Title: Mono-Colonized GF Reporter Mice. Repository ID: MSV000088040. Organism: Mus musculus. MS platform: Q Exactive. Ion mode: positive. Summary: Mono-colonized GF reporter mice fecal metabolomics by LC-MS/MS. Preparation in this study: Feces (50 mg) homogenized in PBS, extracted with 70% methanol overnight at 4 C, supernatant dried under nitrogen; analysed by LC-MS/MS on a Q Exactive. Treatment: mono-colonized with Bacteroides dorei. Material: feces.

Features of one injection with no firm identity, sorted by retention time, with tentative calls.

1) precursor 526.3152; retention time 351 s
57.0704 18 C4H9+
71.0859 21 C5H11+
88.0394 83 C3H6NO2+
95.0856 19 C7H11+
106.0499 36 C3H8NO3+
109.1014 20 C8H13+
155.0108 40 C3H8O5P+
184.0738 20 C5H15NO4P+
341.3053 100 C21H41O3+ loss of C3H8NO6P
342.3085 24
-> Tentatively the lipid LPS 18:0 (C24H48NO9P, [M+H]+). Confidence 0.66.

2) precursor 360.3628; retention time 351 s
58.0656 16 C3H8N+
69.0703 19 C5H9+
83.0856 14 C6H11+
91.0543 43 C7H7+
95.0857 26 C7H11+
109.1013 36 C8H13+
115.0757 17
123.1171 19 C9H15+
268.2994 21 C18H38N+ loss of C7H8
360.3628 100 precursor
-> Ion formula probably C25H46N+. Confidence 0.87.

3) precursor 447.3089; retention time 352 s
69.0703 21 C5H9+
90.9768 17
99.0443 14 C5H7O2+
107.9670 15
109.1015 32 C8H13+
113.0600 15 C6H9O2+
123.1171 17 C9H15+
359.2923 50 C22H40NaO2+ loss of C3H4O3
429.2978 29 C25H42NaO4+ loss of H2O
447.3080 100 precursor
-> Ion formula probably C25H44NaO5+. Confidence 0.51.
